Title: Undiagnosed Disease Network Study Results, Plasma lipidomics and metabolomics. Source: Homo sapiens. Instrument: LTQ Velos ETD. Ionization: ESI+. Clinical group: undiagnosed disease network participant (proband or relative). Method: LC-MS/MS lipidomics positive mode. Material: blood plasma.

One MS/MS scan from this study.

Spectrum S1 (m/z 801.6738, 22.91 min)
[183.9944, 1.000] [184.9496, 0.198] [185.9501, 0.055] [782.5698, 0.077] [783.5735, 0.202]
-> Best ion formula, uncertain: C46H92N2O6P+. What was isolated is the M+2 isotope of that ion.
